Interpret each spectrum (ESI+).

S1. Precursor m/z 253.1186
55.0550 [16] "C4H7+"
57.0706 [16] "C4H9+"
60.0451 [60] "C2H6NO+"
67.0548 [19] "C5H7+"
69.0704 [19] "C5H9+"
70.0657 [30] "C4H8N+"
72.0813 [15] "C4H10N+"
81.0703 [22] "C6H9+"
83.0859 [13] "C6H11+"
84.0812 [33] "C5H10N+"
86.0966 [8] "C5H12N+"
91.0544 [8] "C7H7+"
93.0702 [11] "C7H9+"
95.0858 [21] "C7H11+"
97.1016 [8] "C7H13+"
104.1073 [8]
109.1015 [8] "C8H13+"
110.0716 [10]
120.0808 [100] "C8H10N+"
121.0841 [8]
121.1012 [7] "C9H13+"
129.1020 [10] "C6H13N2O+"
136.0619 [12]
148.1120 [13] "C10H14N+"
166.0860 [58] "C9H12NO2+"
175.1229 [8] "C11H15N2+"
207.1124 [14] "C11H15N2O2+"
253.1176 [17] "precursor"
Assignment: Likely Ser-phe, NC(CO)C(=O)NC(Cc1ccccc1)C(=O)O or a close isomer (C12H16N2O4, [M+H]+). Likely class: Carboxylic acids and derivatives. RT = 67 s.
Candidates for C12H16N2O4 [M+H]+, with the chance of each: Ser-phe, NC(CO)C(=O)NC(Cc1ccccc1)C(=O)O (0.75); not listed (0.25)

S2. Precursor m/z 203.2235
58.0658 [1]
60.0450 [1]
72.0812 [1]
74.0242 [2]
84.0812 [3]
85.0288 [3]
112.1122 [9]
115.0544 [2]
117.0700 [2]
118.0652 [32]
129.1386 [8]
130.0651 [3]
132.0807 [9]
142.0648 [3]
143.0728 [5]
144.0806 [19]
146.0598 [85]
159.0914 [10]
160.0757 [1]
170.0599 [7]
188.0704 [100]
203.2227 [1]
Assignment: The ion is C10H27N4+. Much of the strong signal is not assigned to this ion. RT = 70 s

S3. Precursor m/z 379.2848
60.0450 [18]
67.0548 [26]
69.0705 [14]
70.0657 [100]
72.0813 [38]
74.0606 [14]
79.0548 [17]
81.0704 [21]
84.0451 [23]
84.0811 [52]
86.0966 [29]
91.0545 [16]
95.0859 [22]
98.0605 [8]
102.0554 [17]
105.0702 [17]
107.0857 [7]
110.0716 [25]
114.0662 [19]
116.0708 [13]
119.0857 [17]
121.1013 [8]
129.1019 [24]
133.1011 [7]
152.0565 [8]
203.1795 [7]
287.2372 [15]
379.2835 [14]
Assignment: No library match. No confident formula. By mass alone: 133.1011 C10H13+, 121.1013 C9H13+, 119.0857 C9H11+, 116.0708 C5H10NO2+, 114.0662 C4H8N3O+, 110.0716 C5H8N3+, 107.0857 C8H11+, 105.0702 C8H9+, 102.0554 C4H8NO2+, 98.0605 C5H8NO+, 95.0859 C7H11+, 91.0545 C7H7+, 86.0966 C5H12N+, 84.0811 C5H10N+, 84.0451 C4H6NO+, 81.0704 C6H9+, 79.0548 C6H7+, 74.0606 C3H8NO+, 72.0813 C4H10N+, 70.0657 C4H8N+, 69.0705 C5H9+, 67.0548 C5H7+, 60.0450 C2H6NO+. Commonly read as 110.0716 (histidine immonium), 91.0545 (benzyl or tropylium), 86.0966 (leucine or isoleucine immonium), though other structures fit. RT = 64 s

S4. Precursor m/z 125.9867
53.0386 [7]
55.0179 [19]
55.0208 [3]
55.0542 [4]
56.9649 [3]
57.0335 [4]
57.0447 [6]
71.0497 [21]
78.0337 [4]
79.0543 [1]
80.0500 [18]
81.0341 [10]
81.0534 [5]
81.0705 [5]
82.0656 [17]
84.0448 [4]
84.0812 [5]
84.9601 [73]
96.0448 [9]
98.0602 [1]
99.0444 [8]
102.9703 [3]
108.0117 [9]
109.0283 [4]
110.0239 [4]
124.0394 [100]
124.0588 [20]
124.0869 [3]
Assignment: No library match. No confident formula. RT = 68 s

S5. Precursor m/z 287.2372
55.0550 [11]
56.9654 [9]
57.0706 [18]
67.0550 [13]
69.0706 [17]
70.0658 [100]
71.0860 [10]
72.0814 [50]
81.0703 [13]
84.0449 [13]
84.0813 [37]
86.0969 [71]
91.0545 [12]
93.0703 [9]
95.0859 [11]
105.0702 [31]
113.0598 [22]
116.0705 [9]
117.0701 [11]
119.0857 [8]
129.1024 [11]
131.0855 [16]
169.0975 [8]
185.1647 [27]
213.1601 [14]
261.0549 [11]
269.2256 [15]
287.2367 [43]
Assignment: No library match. No confident formula. By mass alone: 131.0855 C10H11+, 119.0857 C9H11+, 117.0701 C9H9+, 105.0702 C8H9+, 95.0859 C7H11+, 93.0703 C7H9+, 91.0545 C7H7+, 86.0969 C5H12N+, 84.0813 C5H10N+, 84.0449 C4H6NO+, 81.0703 C6H9+, 72.0814 C4H10N+, 71.0860 C5H11+, 70.0658 C4H8N+, 69.0706 C5H9+, 67.0550 C5H7+, 57.0706 C4H9+, 55.0550 C4H7+. Commonly read as 86.0969 (leucine or isoleucine immonium), 84.0813 (lysine or pipecolate immonium), 70.0658 (proline immonium), though other structures fit. RT = 63 s

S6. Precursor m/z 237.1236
55.0549 [40] "C4H7+"
56.9655 [30]
57.0705 [47] "C4H9+"
67.0548 [73] "C5H7+"
69.0704 [52] "C5H9+"
70.0657 [73] "C4H8N+"
72.0813 [61] "C4H10N+"
79.0548 [40] "C6H7+"
81.0703 [76] "C6H9+"
83.0860 [35] "C6H11+"
84.0812 [53] "C5H10N+"
86.0968 [33] "C5H12N+"
91.0546 [39] "C7H7+"
93.0702 [45] "C7H9+"
95.0859 [88] "C7H11+"
107.0492 [35] "C7H7O+"
107.0857 [33] "C8H11+"
109.1014 [34] "C8H13+"
120.0809 [100] "C8H10N+"
121.1013 [33] "C9H13+"
131.0016 [26]
148.1116 [40] "C10H14N+"
154.9420 [31]
166.0863 [55] "C9H12NO2+"
175.1227 [44] "C11H15N2+"
177.0071 [30]
220.1330 [25]
235.1687 [39]
Assignment: Ion formula probably C12H17N2O3+. RT = 65 s.
Candidates for C12H16N2O3 [M+H]+, with the chance of each: Hexobarbital, CN1C(=O)NC(=O)C(C)(C2=CCCCC2)C1=O (0.35); Cyclobarbital, CCC1(C2=CCCCC2)C(=O)NC(=O)NC1=O (0.16); 11-propan-2-yl-2,4-diazaspiro[5.5]undec-8-ene-1,3,5-trione, CC(C)C1CC=CCC12C(=O)NC(=O)NC2=O (0.05); not listed (0.44)

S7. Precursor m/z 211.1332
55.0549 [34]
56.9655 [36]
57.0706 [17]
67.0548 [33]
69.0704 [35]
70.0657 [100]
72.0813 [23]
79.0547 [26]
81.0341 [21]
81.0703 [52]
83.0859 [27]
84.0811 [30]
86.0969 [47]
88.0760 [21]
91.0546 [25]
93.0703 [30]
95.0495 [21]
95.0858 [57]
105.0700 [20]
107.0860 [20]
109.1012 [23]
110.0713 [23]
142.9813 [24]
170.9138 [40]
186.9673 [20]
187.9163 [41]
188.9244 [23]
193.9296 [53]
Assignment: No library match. No confident formula. By mass alone: 109.1012 C8H13+, 107.0860 C8H11+, 105.0700 C8H9+, 95.0858 C7H11+, 95.0495 C6H7O+, 93.0703 C7H9+, 91.0546 C7H7+, 88.0760 C4H10NO+, 86.0969 C5H12N+, 83.0859 C6H11+, 81.0703 C6H9+, 81.0341 C5H5O+, 79.0547 C6H7+, 72.0813 C4H10N+, 69.0704 C5H9+, 67.0548 C5H7+, 57.0706 C4H9+, 55.0549 C4H7+. Commonly read as 91.0546 (benzyl or tropylium), 86.0969 (leucine or isoleucine immonium), though other structures fit. RT = 70 s

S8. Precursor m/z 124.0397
53.0393 [2]
67.0546 [1]
78.0343 [9] "C5H4N+"
80.0500 [62] "C5H6N+"
81.0534 [3]
81.0702 [2]
84.9601 [24]
95.0494 [4]
96.0448 [20] "C5H6NO+"
106.0289 [5] "C6H4NO+"
108.0118 [2]
124.0393 [100] "precursor"
Assignment: Likely nicotinic acid, O=C(O)c1cccnc1 or a close isomer (C6H5NO2, [M+H]+). RT = 68 s.
Candidates for C6H5NO2 [M+H]+, with the chance of each: nicotinic acid, O=C(O)c1cccnc1 (0.46); not listed (0.54)

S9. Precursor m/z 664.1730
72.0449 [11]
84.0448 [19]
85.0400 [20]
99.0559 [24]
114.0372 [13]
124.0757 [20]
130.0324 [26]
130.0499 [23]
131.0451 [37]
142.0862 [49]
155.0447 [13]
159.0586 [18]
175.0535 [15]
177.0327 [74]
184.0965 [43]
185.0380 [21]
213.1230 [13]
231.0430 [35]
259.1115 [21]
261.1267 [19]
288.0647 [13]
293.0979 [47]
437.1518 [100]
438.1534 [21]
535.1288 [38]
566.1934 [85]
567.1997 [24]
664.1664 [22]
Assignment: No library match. No confident formula. By mass alone: 130.0499 C5H8NO3+, 99.0559 C4H7N2O+, 85.0400 C3H5N2O+, 84.0448 C4H6NO+, 72.0449 C3H6NO+. Commonly read as 84.0448 (glutamate or glutamine fragment), though other structures fit. RT = 64 s

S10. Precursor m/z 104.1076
56.0502 [3] "C3H6N+"
56.9655 [4]
57.0341 [1]
58.0658 [17] "C3H8N+"
59.0690 [1]
59.0736 [1]
60.0451 [17] "C2H6NO+"
60.0814 [23] "C3H10N+"
61.0113 [2]
61.0849 [1]
69.0340 [3]
70.0130 [1]
71.0735 [2]
72.0813 [1] "C4H10N+"
74.0241 [1]
79.0185 [1]
79.0546 [1]
84.0447 [1]
84.0813 [1]
84.9600 [2]
85.0288 [5]
86.0604 [4]
86.0967 [1] "C5H12N+"
87.0445 [10]
88.0397 [2]
102.0553 [2]
102.0916 [2]
104.1072 [100] "precursor"
Assignment: Ion formula probably C5H14NO+. RT = 71 s

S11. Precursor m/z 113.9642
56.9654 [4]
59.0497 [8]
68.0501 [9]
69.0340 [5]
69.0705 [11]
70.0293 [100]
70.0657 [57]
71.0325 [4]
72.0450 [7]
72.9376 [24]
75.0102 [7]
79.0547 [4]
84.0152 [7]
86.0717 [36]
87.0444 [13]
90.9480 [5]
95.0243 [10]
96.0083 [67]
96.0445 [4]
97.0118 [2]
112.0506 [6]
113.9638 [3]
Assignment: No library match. No confident formula. RT = 70 s

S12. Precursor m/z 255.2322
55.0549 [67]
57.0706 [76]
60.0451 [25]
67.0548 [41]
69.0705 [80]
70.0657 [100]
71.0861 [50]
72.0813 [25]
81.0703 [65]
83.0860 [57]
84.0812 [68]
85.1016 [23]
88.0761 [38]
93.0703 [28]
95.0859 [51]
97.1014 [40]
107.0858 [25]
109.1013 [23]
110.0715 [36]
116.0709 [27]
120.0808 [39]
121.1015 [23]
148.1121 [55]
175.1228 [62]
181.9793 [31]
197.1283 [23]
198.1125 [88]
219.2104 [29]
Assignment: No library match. No confident formula. Losses from the precursor: 2 H2O to 219.2104. By mass alone: 109.1013 C8H13+, 97.1014 C7H13+, 95.0859 C7H11+, 85.1016 C6H13+, 83.0860 C6H11+, 81.0703 C6H9+, 71.0861 C5H11+, 69.0705 C5H9+, 67.0548 C5H7+, 57.0706 C4H9+, 55.0549 C4H7+. RT = 68 s

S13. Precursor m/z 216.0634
55.0549 [29] "C4H7+"
56.0501 [16] "C3H6N+"
56.9655 [39]
61.0111 [18]
67.0548 [33] "C5H7+"
69.0704 [26] "C5H9+"
70.0657 [83] "C4H8N+"
72.0813 [100] "C4H10N+"
79.0546 [19]
81.0703 [32]
84.0446 [30] "C4H6NO+"
84.0812 [65] "C5H10N+"
84.9600 [25]
85.0292 [26] "C4H5O2+"
86.0966 [35] "C5H12N+"
91.0546 [30]
93.0702 [17]
95.0859 [37]
105.0701 [20]
110.0714 [19]
112.1120 [23]
121.0644 [16]
131.0015 [33]
133.1011 [22]
149.0119 [30]
172.1328 [40]
177.0071 [25]
194.9438 [22]
Assignment: [M+H]+ of C5H14NO6P; best candidate, uncertain: glycerol-3-phosphoethanolamine, NCCOP(=O)(O)OCC(O)CO. The call may need more than this one scan. RT = 66 s.
Candidates for C5H14NO6P [M+H]+, with the chance of each: glycerol-3-phosphoethanolamine, NCCOP(=O)(O)OCC(O)CO (0.60); not listed (0.40)

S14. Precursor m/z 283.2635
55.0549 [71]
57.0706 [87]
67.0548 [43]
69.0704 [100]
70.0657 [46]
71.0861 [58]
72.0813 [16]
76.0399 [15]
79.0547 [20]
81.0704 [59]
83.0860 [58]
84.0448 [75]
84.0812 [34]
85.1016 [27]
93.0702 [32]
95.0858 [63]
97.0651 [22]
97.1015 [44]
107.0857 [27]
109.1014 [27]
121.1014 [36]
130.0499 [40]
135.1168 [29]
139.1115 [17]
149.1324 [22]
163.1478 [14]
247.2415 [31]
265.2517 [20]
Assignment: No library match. No confident formula. By mass alone: 109.1014 C8H13+, 97.1015 C7H13+, 97.0651 C6H9O+, 95.0858 C7H11+, 85.1016 C6H13+, 83.0860 C6H11+, 81.0704 C6H9+, 79.0547 C6H7+, 76.0399 C2H6NO2+, 72.0813 C4H10N+, 71.0861 C5H11+, 70.0657 C4H8N+, 69.0704 C5H9+, 67.0548 C5H7+, 57.0706 C4H9+, 55.0549 C4H7+. Commonly read as 70.0657 (proline immonium), though other structures fit. RT = 69 s

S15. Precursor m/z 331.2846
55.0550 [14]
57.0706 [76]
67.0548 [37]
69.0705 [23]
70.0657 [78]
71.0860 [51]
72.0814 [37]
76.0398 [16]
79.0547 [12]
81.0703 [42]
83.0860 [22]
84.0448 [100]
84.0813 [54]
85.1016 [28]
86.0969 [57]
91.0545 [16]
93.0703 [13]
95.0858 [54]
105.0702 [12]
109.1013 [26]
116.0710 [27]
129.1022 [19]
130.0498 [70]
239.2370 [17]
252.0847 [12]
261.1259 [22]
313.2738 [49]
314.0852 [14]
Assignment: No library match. No confident formula. Losses from the precursor: H2O to 313.2738. By mass alone: 130.0498 C5H8NO3+, 116.0710 C5H10NO2+, 109.1013 C8H13+, 105.0702 C8H9+, 95.0858 C7H11+, 93.0703 C7H9+, 91.0545 C7H7+, 86.0969 C5H12N+, 85.1016 C6H13+, 84.0813 C5H10N+, 84.0448 C4H6NO+, 83.0860 C6H11+, 81.0703 C6H9+, 79.0547 C6H7+, 76.0398 C2H6NO2+, 72.0814 C4H10N+, 71.0860 C5H11+, 70.0657 C4H8N+, 69.0705 C5H9+, 67.0548 C5H7+, 57.0706 C4H9+, 55.0550 C4H7+. Commonly read as 91.0545 (benzyl or tropylium), 86.0969 (leucine or isoleucine immonium), 84.0813 (lysine or pipecolate immonium), though other structures fit. RT = 66 s

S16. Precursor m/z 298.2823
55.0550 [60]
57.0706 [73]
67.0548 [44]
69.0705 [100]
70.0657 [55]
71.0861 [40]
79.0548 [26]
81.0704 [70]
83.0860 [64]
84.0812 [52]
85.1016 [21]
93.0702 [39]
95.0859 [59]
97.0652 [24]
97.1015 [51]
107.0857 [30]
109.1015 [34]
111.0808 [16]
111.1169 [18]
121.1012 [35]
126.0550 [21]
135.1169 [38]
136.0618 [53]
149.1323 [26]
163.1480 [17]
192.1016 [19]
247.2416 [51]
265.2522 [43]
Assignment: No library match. No confident formula. By mass alone: 97.1015 C7H13+, 97.0652 C6H9O+, 95.0859 C7H11+, 93.0702 C7H9+, 85.1016 C6H13+, 84.0812 C5H10N+, 83.0860 C6H11+, 81.0704 C6H9+, 79.0548 C6H7+, 71.0861 C5H11+, 70.0657 C4H8N+, 69.0705 C5H9+, 67.0548 C5H7+, 57.0706 C4H9+, 55.0550 C4H7+. Commonly read as 84.0812 (lysine or pipecolate immonium), 70.0657 (proline immonium), though other structures fit. RT = 65 s

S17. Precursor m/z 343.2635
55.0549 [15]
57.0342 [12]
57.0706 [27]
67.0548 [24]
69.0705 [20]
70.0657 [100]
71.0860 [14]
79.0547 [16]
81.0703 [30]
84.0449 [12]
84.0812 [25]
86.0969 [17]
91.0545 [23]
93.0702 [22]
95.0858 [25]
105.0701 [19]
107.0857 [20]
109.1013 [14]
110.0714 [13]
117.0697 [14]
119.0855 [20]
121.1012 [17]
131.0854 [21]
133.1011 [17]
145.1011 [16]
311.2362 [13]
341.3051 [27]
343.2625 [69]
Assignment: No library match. No confident formula. By mass alone: 145.1011 C11H13+, 133.1011 C10H13+, 131.0854 C10H11+, 121.1012 C9H13+, 119.0855 C9H11+, 117.0697 C9H9+, 110.0714 C5H8N3+, 109.1013 C8H13+, 107.0857 C8H11+, 105.0701 C8H9+, 95.0858 C7H11+, 93.0702 C7H9+, 91.0545 C7H7+, 86.0969 C5H12N+, 84.0812 C5H10N+, 84.0449 C4H6NO+, 81.0703 C6H9+, 79.0547 C6H7+, 71.0860 C5H11+, 70.0657 C4H8N+, 69.0705 C5H9+, 67.0548 C5H7+, 57.0706 C4H9+, 57.0342 C3H5O+, 55.0549 C4H7+. Commonly read as 91.0545 (benzyl or tropylium), 86.0969 (leucine or isoleucine immonium), 84.0812 (lysine or pipecolate immonium), though other structures fit. RT = 64 s

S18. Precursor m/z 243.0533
55.0549 [14] "C4H7+"
56.9655 [11]
57.0706 [13] "C4H9+"
60.0451 [11] "C2H6NO+"
67.0548 [19] "C5H7+"
69.0705 [19] "C5H9+"
70.0657 [100] "C4H8N+"
72.0814 [17]
79.0547 [14] "C6H7+"
81.0704 [20] "C6H9+"
84.0449 [22] "C4H6NO+"
84.0813 [43] "C5H10N+"
85.0288 [15] "C4H5O2+"
86.0969 [35]
91.0545 [12] "C7H7+"
93.0701 [10] "C7H9+"
95.0858 [20] "C7H11+"
98.9845 [19] "C2H4KO2+"
105.0701 [11] "C8H9+"
109.0286 [11] "C6H5O2+"
109.1014 [11]
110.0715 [9]
112.0507 [16]
121.1015 [10]
129.1021 [23]
170.9142 [14]
188.9243 [15]
197.1282 [10]
Assignment: Ion formula probably C11H12KN2O2+. Another ion of the same compound would help confirm this. RT = 68 s

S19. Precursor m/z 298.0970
55.0549 [18] "C4H7+"
57.0706 [18] "C4H9+"
67.0548 [13] "C5H7+"
69.0704 [25] "C5H9+"
70.0657 [11] "C4H8N+"
71.0861 [12] "C5H11+"
79.0546 [6] "C6H7+"
81.0703 [18] "C6H9+"
83.0860 [18] "C6H11+"
84.0812 [12] "C5H10N+"
85.1015 [5] "C6H13+"
93.0702 [11] "C7H9+"
95.0858 [17] "C7H11+"
97.0651 [7] "C6H9O+"
97.1015 [12] "C7H13+"
107.0857 [9] "C8H11+"
109.1014 [9] "C8H13+"
111.1171 [6] "C8H15+"
121.1012 [10]
126.0551 [4] "C6H8NO2+"
135.1168 [9]
136.0617 [100] "C5H6N5+ protonated adenine"
137.0662 [5]
149.1323 [6]
163.1477 [4]
247.2414 [14]
265.2518 [10]
298.0959 [6] "precursor"
Assignment: Likely 5'-methylthioadenosine, CSCC1OC(n2cnc3c(N)ncnc32)C(O)C1O (C11H15N5O3S, [M+H]+). RT = 70 s.
Candidates for C11H15N5O3S [M+H]+, with the chance of each: 5'-methylthioadenosine, CSCC1OC(n2cnc3c(N)ncnc32)C(O)C1O (0.80); not listed (0.20)

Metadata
Source: Mus musculus
Acquired on: Q Exactive Plus
Preparation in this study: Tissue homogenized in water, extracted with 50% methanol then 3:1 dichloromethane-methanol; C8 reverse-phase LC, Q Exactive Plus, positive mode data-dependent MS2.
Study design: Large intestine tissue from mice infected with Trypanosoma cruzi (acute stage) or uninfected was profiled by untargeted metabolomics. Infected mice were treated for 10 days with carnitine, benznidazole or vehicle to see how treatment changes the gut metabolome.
Run details: material: large intestine tissue; health: acute Chagas disease (T. cruzi infected); intestine segment position: C; time: 10 days of treatment; treatment: benznidazole
Study: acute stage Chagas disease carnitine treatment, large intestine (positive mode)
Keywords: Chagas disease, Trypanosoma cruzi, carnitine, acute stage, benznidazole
